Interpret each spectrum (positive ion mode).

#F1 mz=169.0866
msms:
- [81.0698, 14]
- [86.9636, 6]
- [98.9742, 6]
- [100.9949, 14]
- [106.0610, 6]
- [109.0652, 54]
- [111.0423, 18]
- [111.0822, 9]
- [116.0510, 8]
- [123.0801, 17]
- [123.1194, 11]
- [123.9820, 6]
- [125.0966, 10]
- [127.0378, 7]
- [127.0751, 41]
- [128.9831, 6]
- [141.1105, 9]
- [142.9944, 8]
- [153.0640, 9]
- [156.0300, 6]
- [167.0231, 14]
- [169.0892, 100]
Mass differences fit CO2 to 125.0966, C2H4O2 to 109.0652. Fragments with one fitting formula: 125.0966 C8H13O+, 109.0652 C7H9O+, 81.0698 C6H9+. RT = 3.7 min

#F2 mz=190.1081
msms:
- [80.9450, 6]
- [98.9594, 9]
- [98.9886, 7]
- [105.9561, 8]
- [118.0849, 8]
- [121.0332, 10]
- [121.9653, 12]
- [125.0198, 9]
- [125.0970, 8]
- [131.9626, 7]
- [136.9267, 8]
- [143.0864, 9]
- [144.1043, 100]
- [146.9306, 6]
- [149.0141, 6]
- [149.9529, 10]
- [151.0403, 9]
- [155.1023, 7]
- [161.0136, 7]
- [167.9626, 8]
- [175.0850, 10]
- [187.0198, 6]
Composition C8H16NO4+; not identified further. A better scan would help confirm this. RT = 3.5 min

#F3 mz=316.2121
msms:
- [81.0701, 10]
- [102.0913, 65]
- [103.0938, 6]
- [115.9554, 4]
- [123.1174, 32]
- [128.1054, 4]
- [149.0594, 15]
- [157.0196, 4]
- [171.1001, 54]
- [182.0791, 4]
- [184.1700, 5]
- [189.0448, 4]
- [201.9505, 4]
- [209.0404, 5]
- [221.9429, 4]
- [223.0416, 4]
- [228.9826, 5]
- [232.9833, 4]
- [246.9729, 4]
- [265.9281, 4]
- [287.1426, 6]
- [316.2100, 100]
Fragments with one fitting formula: 123.1174 C9H15+, 81.0701 C6H9+. RT = 3.6 min

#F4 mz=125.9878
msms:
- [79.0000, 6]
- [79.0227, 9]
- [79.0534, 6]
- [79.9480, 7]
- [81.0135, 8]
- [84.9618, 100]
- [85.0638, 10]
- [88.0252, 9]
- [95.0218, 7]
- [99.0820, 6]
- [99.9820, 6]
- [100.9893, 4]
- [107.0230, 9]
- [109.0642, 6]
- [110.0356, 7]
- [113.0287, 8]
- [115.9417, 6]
Reads as inorganic or metal-containing ion. A better scan would help confirm this. RT = 3.5 min

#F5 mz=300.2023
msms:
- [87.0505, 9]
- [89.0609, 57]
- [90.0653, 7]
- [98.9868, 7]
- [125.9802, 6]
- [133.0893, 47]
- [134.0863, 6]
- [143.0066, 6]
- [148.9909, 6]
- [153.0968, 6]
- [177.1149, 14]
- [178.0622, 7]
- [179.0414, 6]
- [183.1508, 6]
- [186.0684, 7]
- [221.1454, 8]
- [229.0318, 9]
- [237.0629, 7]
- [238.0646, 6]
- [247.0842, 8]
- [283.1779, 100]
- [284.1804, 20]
Best ion formula, uncertain: C12H30NO7+. RT = 3.5 min.
Annotated peaks: 283.1779 C12H27O7+ (NH3 lost); 89.0609 C4H9O2+

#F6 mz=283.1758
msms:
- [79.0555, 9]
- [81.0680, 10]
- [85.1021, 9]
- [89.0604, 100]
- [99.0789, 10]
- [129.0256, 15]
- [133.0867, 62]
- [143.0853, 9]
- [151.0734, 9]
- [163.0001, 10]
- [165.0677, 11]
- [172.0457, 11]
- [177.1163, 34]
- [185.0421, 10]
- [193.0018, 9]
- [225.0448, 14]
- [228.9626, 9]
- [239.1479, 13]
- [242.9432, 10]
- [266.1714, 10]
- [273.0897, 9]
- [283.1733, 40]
Tentatively Hexaethylene glycol, OCCOCCOCCOCCOCCOCCO (C12H26O7, [M+H]+). Class: Organooxygen compounds. RT = 3.5 min.
Annotated peaks: 133.0867 C6H13O3+; 89.0604 C4H9O2+; 85.1021 C6H13+; 79.0555 C6H7+
Ranked candidates for C12H26O7 [M+H]+: Hexaethylene glycol, OCCOCCOCCOCCOCCOCCO 56%; other 44%

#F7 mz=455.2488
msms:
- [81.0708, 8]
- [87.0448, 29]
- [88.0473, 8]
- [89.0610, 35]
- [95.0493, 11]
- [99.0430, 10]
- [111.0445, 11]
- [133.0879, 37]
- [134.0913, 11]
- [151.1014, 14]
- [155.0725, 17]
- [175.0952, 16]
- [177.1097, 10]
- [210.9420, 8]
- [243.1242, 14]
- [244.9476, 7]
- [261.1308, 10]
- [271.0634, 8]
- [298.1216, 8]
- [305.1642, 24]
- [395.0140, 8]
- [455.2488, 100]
Best ion formula, uncertain: C20H39O11+. RT = 3.9 min

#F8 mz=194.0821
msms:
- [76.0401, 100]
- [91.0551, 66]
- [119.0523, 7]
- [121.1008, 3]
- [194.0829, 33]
Fragments with one fitting formula: 91.0551 C7H7+, 76.0401 C2H6NO2+. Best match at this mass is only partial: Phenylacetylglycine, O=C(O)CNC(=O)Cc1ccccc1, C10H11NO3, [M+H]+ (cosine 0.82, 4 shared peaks). RT = 3.6 min

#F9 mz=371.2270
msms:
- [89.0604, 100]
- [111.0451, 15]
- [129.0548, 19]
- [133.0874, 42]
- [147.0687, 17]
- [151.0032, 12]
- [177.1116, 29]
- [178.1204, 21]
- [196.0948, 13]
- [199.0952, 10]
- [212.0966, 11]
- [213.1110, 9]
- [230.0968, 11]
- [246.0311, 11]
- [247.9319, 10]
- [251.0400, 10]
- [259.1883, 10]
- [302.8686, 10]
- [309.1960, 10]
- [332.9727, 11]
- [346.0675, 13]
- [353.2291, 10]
Best ion formula, uncertain: C16H35O9+. A better scan would help confirm this. RT = 3.8 min.
Annotated peaks: 133.0874 C6H13O3+; 129.0548 C6H9O3+; 111.0451 C6H7O2+; 89.0604 C4H9O2+

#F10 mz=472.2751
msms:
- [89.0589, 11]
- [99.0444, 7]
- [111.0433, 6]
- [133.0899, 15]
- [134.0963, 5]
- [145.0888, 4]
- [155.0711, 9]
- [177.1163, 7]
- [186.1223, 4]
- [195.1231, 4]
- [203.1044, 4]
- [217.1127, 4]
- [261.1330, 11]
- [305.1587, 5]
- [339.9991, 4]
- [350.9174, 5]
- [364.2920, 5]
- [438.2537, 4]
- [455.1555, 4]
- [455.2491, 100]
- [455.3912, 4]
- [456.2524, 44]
Fragments with one fitting formula: 155.0711 C8H11O3+, 99.0444 C5H7O2+. RT = 3.9 min

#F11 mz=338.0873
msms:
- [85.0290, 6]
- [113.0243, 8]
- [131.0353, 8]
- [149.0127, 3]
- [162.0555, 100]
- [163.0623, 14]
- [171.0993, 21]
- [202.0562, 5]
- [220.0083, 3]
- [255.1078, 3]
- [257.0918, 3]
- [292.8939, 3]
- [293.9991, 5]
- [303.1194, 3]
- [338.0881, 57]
Likely formula C15H15NO8 ([M+H]+, ion C15H16NO8+). Class: Organooxygen compounds. RT = 3.6 min.
Annotated peaks: 338.0881 precursor; 162.0555 C9H8NO2+; 131.0353 C5H7O4+; 113.0243 C5H5O3+; 85.0290 C4H5O2+

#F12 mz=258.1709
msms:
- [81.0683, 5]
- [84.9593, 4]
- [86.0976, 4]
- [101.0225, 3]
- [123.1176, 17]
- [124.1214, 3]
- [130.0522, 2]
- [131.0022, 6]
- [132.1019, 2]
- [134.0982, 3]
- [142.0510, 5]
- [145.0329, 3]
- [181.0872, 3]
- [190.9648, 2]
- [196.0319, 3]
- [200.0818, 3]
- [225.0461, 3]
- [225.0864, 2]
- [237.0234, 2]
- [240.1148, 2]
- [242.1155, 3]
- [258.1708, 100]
Best ion formula, uncertain: C13H24NO4+. A better scan would help confirm this. RT = 3.2 min

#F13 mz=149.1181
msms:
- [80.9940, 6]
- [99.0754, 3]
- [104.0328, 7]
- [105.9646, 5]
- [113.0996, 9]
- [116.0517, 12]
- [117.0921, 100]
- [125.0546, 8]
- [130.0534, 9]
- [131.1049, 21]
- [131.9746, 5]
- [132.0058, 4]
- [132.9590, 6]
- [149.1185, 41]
Mass differences fit CH4O to 117.0921. Fragments with one fitting formula: 117.0921 C6H13O2+. RT = 3.5 min

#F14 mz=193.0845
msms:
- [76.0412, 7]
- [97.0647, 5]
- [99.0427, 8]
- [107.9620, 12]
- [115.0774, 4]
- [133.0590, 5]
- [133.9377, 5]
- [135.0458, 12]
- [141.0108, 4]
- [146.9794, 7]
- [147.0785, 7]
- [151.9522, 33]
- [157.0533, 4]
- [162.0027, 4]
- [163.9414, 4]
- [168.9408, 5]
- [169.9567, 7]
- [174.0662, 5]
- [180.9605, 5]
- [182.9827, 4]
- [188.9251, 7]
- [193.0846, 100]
Reads as inorganic or metal-containing ion. A better scan would help confirm this. RT = 3.7 min

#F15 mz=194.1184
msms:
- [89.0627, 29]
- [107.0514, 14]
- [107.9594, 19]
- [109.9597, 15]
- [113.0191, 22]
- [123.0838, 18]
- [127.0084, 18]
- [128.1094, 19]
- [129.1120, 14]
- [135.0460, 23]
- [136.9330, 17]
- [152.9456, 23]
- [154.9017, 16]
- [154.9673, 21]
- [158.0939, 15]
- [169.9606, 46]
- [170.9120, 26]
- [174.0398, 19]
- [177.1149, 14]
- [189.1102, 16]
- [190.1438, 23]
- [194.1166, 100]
Mass differences fit C3H9N to 135.0460. RT = 3.3 min

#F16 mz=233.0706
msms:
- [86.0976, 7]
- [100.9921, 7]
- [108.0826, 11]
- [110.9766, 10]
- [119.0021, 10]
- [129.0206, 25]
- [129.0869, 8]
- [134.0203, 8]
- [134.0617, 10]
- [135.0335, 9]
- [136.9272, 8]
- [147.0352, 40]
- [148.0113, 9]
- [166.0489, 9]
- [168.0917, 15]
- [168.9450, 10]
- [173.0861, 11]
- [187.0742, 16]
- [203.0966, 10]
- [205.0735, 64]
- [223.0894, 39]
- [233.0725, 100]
Best ion formula, uncertain: C15H9N2O+. A better scan would help confirm this. RT = 3.5 min

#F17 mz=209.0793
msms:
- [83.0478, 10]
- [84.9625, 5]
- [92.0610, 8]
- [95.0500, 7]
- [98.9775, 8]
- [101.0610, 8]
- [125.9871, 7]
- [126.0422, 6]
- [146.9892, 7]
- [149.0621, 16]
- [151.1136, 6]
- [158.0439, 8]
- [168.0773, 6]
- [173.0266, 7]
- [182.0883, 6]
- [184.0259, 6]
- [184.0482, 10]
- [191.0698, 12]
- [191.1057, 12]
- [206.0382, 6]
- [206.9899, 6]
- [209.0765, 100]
Mass differences fit H2O to 191.0698. Fragments with one fitting formula: 168.0773 C7H10N3O2+, 95.0500 C6H7O+. RT = 3.2 min

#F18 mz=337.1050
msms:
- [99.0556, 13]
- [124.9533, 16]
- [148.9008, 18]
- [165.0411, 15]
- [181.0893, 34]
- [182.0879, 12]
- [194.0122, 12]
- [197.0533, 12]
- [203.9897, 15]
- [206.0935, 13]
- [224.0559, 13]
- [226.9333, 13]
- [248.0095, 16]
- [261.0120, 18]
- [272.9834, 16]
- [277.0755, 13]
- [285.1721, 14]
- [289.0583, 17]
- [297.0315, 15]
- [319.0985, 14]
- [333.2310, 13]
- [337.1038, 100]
Fragments with one fitting formula: 99.0556 C4H7N2O+. RT = 3.4 min

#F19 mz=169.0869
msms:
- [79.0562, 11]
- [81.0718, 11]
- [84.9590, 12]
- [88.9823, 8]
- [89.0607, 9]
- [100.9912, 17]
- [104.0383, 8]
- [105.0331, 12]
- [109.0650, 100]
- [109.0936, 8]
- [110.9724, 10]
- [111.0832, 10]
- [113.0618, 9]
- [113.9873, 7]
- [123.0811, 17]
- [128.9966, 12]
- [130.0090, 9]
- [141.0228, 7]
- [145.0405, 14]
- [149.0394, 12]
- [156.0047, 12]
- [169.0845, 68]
Mass differences fit CH2O2 to 123.0811. Fragments with one fitting formula: 123.0811 C8H11O+, 89.0607 C4H9O2+. RT = 3.3 min

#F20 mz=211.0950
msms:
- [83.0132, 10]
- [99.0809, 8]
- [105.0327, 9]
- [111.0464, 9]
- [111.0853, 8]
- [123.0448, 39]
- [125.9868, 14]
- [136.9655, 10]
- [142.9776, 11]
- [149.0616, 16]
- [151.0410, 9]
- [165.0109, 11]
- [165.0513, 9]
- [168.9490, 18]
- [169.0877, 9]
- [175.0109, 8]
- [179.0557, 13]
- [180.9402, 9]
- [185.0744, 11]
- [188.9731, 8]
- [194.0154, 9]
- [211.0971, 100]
Fragments with one fitting formula: 99.0809 C6H11O+, 83.0132 C4H3O2+. RT = 3.8 min

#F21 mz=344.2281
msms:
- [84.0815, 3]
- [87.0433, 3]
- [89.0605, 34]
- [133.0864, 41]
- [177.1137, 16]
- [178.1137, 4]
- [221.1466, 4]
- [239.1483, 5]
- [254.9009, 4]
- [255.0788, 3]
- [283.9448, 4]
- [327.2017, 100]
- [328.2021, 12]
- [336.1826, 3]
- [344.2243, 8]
Composition C14H34NO8+; not identified further. RT = 3.6 min

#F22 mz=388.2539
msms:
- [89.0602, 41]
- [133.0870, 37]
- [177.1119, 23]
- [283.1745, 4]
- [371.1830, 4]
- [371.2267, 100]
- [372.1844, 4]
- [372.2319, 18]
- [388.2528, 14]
Best ion formula, uncertain: C16H38NO9+. A better scan would help confirm this. RT = 3.8 min

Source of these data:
Source: Mus musculus
Mass spectrometer: maXis 4G
Material: peripheral blood plasma
Setting: specific-pathogen-free
Extract: methanol
Dose: undiluted
Project: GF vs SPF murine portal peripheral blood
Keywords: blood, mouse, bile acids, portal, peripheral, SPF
